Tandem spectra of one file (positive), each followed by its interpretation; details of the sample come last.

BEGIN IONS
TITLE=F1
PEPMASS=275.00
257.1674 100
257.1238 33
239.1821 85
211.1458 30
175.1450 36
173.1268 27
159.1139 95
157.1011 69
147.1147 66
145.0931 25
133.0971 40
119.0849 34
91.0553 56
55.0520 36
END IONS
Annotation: No formula scored well. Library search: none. RT = 808 s

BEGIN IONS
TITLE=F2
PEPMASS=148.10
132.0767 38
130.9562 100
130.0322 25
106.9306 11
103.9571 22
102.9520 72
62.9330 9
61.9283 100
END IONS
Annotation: Likely inorganic or metal-containing ion. (p = 0.80). RT = 806 s

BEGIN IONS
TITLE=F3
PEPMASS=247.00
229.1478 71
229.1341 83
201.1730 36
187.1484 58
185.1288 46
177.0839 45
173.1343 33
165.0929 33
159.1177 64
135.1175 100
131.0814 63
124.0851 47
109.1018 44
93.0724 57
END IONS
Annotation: Likely inorganic or metal-containing ion. This scan alone may not settle the call. (p = 0.78). RT = 805 s

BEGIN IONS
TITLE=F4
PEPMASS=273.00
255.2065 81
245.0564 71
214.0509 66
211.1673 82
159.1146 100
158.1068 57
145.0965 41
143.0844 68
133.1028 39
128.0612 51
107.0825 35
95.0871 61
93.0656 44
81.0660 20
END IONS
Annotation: Likely inorganic or metal-containing ion. This scan alone may not settle the call. (p = 0.78). RT = 808 s

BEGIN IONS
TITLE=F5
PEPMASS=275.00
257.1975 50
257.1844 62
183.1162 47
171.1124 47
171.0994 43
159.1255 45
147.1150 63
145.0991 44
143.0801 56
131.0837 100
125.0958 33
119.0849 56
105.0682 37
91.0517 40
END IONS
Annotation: No formula scored well. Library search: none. RT = 805 s

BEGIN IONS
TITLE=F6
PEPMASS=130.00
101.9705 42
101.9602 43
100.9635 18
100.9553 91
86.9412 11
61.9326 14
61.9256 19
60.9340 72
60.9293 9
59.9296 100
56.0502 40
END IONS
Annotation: Likely inorganic or metal-containing ion. (p = 0.80). RT = 807 s

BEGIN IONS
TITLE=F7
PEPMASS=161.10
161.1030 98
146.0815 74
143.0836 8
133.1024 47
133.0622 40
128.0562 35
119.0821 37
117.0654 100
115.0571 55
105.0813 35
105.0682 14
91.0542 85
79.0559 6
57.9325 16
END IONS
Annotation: No formula scored well. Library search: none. RT = 807 s

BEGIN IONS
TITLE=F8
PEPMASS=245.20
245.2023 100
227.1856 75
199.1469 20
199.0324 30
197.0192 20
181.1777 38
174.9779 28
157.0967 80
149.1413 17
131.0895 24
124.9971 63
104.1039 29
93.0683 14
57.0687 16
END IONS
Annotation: Likely inorganic or metal-containing ion. This scan alone may not settle the call. (p = 0.78). RT = 808 s

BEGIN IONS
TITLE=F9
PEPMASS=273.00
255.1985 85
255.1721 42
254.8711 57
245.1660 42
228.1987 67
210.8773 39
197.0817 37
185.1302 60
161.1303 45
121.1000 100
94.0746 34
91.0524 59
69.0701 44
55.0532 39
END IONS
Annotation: Likely inorganic or metal-containing ion. This scan alone may not settle the call. (p = 0.78). RT = 805 s

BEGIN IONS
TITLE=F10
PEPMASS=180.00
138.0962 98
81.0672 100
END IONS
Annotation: Likely inorganic or metal-containing ion. This scan alone may not settle the call. (p = 0.78). RT = 807 s

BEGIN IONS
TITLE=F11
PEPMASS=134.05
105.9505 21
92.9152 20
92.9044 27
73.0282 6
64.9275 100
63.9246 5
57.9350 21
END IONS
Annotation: Likely inorganic or metal-containing ion. (p = 0.80). RT = 809 s

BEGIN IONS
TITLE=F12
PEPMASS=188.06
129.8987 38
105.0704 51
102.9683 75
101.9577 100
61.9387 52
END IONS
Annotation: Likely inorganic or metal-containing ion. This scan alone may not settle the call. (p = 0.78). RT = 808 s

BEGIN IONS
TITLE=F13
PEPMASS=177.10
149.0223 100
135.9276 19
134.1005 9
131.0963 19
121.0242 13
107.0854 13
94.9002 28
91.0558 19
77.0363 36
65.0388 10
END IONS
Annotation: By mass alone: 107.0854 C8H11+, 65.0388 C5H5+. No formula scored well. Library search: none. RT = 807 s

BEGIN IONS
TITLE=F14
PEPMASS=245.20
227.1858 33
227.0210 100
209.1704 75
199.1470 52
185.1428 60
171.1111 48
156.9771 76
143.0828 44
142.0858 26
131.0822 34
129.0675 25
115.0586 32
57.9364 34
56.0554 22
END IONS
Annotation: Likely inorganic or metal-containing ion. This scan alone may not settle the call. (p = 0.78). RT = 805 s

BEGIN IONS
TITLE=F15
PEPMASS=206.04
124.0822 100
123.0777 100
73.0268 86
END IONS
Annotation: Likely inorganic or metal-containing ion. This scan alone may not settle the call. (p = 0.78). RT = 806 s

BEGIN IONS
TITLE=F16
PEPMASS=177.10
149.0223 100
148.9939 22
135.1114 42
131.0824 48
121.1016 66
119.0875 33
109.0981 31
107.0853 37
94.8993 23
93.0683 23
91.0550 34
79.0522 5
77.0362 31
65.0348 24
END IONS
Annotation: By mass alone: 107.0853 C8H11+. No formula scored well. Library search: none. RT = 809 s

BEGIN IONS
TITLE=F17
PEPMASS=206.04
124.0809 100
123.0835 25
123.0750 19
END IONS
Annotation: Likely inorganic or metal-containing ion. This scan alone may not settle the call. (p = 0.78). RT = 809 s

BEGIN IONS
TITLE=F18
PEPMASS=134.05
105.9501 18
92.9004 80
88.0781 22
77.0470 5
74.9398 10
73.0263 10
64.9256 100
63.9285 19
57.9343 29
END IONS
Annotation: Likely inorganic or metal-containing ion. (p = 0.80). RT = 806 s

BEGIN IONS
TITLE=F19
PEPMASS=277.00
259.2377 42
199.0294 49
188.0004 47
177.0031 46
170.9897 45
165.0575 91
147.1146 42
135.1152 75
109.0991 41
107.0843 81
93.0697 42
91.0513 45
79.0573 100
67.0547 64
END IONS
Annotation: By mass alone: 93.0697 C7H9+, 67.0547 C5H7+. No formula scored well. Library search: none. RT = 807 s

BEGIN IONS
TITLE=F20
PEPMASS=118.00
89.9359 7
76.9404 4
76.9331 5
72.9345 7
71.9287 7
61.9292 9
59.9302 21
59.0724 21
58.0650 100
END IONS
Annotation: Likely inorganic or metal-containing ion. This scan alone may not settle the call. (p = 0.78). RT = 807 s

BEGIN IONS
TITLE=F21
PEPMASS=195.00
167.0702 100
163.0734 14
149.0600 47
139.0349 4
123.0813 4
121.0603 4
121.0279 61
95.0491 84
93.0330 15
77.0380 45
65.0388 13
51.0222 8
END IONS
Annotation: No formula scored well. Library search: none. RT = 808 s

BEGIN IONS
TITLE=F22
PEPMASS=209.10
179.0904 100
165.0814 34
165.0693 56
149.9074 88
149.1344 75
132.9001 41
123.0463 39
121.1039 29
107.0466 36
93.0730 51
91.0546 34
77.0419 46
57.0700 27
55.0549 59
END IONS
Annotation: Likely inorganic or metal-containing ion. This scan alone may not settle the call. (p = 0.78). RT = 805 s

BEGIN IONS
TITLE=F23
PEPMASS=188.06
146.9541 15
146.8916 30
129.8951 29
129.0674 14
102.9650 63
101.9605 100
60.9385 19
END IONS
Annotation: Likely inorganic or metal-containing ion. (p = 0.80). RT = 806 s

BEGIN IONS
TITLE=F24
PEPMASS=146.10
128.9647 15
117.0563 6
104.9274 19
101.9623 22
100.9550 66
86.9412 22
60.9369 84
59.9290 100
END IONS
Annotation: Likely inorganic or metal-containing ion. (p = 0.80). RT = 809 s

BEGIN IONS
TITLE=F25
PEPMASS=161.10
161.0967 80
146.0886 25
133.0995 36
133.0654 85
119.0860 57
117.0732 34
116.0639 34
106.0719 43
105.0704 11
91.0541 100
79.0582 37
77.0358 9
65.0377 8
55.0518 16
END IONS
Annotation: No formula scored well. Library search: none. RT = 809 s

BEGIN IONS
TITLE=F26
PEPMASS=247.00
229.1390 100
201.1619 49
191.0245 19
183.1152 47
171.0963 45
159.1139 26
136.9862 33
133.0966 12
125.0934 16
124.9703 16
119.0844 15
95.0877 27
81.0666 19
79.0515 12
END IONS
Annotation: Likely inorganic or metal-containing ion. This scan alone may not settle the call. (p = 0.78). RT = 808 s

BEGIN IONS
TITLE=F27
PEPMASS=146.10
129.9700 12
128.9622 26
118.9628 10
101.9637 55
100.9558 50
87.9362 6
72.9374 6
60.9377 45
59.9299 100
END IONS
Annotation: Likely inorganic or metal-containing ion. (p = 0.80). RT = 807 s

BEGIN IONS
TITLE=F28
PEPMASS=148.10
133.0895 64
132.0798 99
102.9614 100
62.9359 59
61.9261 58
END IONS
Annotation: Likely inorganic or metal-containing ion. This scan alone may not settle the call. (p = 0.78). RT = 809 s

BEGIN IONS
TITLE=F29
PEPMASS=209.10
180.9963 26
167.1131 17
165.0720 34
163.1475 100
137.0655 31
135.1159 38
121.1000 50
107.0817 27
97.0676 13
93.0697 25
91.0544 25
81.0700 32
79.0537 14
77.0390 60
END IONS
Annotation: Likely inorganic or metal-containing ion. This scan alone may not settle the call. (p = 0.78). RT = 808 s

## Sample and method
Organism or sample type: Mus musculus
Mass spectrometer: ABI Sciex 5600 TripleTOF
Treatment: none (chow diet)
Material: serum
Genotype: Ahr heterozygous (Ahr+/-)
This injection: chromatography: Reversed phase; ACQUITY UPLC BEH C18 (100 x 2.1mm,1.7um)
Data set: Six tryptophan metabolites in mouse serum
